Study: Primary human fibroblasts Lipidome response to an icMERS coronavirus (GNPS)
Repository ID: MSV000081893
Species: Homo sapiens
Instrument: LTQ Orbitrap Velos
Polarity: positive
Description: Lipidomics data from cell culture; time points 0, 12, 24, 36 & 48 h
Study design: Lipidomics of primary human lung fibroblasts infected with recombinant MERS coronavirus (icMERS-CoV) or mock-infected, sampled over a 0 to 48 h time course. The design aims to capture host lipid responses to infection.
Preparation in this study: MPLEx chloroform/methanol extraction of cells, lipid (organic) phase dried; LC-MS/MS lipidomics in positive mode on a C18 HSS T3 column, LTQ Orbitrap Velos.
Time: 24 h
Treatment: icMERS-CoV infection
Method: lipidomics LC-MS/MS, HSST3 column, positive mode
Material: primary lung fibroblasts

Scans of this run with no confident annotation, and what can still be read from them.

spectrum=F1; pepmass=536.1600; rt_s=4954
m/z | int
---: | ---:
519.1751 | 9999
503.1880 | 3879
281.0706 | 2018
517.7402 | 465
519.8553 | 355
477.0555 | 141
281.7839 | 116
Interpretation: Reads as siloxane background ion. A better scan would help confirm this.

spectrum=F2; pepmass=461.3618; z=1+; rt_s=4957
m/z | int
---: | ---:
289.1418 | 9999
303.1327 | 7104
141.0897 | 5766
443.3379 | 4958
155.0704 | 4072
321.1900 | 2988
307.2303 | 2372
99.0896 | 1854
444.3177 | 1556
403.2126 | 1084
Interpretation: The ion is C29H49O4+. A better scan would help confirm this. Some main peaks are unassigned, so the spectrum may be mixed.

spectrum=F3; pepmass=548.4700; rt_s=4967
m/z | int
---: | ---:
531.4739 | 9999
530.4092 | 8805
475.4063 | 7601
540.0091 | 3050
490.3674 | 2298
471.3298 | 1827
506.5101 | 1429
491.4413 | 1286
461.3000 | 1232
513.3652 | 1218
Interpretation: Tentative composition C34H62NO4+. A better scan would help confirm this.

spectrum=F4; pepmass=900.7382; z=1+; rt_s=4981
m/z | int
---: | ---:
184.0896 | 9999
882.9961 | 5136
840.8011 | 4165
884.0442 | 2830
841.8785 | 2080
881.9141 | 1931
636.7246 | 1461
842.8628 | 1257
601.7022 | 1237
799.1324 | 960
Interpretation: Tentative composition C52H103NO8P+. A better scan would help confirm this.

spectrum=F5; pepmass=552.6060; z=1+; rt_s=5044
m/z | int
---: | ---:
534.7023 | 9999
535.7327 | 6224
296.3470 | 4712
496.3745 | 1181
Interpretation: Tentative composition C37H78NO+.

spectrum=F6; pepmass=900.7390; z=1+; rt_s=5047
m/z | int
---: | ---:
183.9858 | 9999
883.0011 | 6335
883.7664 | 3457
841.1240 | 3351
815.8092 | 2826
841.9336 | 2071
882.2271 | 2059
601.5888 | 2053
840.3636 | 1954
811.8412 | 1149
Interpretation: Tentative composition C52H103NO8P+. A better scan would help confirm this.

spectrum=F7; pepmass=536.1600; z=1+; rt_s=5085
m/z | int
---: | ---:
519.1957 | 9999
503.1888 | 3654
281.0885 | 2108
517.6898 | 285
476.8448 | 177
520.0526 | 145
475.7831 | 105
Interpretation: Reads as siloxane background ion. A better scan would help confirm this.

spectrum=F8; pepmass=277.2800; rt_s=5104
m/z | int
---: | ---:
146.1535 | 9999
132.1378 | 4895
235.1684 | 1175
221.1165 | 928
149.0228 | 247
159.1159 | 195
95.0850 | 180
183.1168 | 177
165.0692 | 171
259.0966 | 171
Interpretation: Unassigned.

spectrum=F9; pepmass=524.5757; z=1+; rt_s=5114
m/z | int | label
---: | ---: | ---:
506.5627 | 9999 | C35H72N+ loss of H2O
507.5109 | 7483 | 
296.3075 | 2035 | 
268.2998 | 1534 | C18H38N+
464.2513 | 1029 | 
465.3652 | 1023 | 
466.3835 | 867 | 
515.7251 | 666 | 
479.3405 | 639 | 
488.3666 | 605 | 
Interpretation: Tentative composition C35H74NO+. A better scan would help confirm this.
Structure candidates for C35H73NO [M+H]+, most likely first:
- N-heptadecyl-N-octadecylhydroxylamine, CCCCCCCCCCCCCCCCCCN(O)CCCCCCCCCCCCCCCCC: 11%
- 18-(heptadecylamino)octadecan-7-ol, CCCCCCCCCCCCCCCCCNCCCCCCCCCCCC(O)CCCCCC: 4%
- other: 85%

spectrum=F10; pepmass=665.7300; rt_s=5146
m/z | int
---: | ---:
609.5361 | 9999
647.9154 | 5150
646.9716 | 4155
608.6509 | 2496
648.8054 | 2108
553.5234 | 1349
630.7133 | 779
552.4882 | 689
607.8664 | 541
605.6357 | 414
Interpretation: Reads as inorganic or metal-containing ion. A better scan would help confirm this.

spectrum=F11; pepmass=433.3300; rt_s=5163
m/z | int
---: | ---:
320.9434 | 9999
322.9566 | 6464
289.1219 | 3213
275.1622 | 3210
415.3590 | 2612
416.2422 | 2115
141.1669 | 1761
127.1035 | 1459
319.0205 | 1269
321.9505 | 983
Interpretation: Tentative composition C27H45O4+. Some main peaks are unassigned, so the spectrum may be mixed.

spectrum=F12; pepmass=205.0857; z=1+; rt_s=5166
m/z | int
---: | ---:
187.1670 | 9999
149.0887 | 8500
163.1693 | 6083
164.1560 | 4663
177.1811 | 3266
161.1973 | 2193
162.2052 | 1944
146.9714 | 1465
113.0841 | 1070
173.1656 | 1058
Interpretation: The ion is C12H13O3+. A better scan would help confirm this. Some main peaks are unassigned, so the spectrum may be mixed.

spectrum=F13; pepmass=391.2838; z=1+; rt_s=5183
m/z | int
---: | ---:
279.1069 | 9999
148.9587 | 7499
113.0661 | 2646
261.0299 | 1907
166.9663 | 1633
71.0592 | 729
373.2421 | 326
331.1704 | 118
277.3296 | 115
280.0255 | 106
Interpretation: The ion is C24H39O4+. A better scan would help confirm this. Some main peaks are unassigned, so the spectrum may be mixed.

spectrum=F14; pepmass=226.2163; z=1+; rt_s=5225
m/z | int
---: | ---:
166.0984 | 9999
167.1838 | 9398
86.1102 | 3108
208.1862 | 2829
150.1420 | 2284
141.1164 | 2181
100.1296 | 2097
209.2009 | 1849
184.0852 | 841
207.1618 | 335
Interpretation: Tentative composition C14H28NO+. A better scan would help confirm this. Some main peaks are unassigned, so the spectrum may be mixed.

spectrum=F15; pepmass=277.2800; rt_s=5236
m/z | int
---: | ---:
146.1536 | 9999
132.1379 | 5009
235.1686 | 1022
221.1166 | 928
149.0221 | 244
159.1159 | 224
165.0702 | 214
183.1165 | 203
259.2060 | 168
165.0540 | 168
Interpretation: Unassigned.

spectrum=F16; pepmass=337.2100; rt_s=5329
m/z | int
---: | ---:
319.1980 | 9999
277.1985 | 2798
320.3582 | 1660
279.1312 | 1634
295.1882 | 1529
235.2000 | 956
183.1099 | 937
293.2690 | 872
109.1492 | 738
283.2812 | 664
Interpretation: Mass differences fit H2O to 319.1980. Formula candidates: C16H30N2NaO4+ (52% of fragment height).

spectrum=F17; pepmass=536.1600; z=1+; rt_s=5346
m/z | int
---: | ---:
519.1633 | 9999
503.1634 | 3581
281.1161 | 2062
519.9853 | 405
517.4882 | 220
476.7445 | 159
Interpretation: Reads as siloxane background ion. A better scan would help confirm this.

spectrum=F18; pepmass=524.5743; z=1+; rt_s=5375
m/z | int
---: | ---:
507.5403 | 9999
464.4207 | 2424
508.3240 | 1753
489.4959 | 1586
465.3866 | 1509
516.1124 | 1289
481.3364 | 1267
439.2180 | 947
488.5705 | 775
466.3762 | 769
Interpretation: Tentative composition C35H74NO+. A better scan would help confirm this.

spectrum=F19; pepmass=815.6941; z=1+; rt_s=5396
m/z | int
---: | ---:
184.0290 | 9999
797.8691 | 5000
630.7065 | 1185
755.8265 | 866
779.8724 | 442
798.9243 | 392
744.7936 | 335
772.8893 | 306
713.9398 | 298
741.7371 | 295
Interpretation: Tentatively the lipid SM 42:1;O2 (C47H95N2O6P, [M+H]+). A better scan would help confirm this.
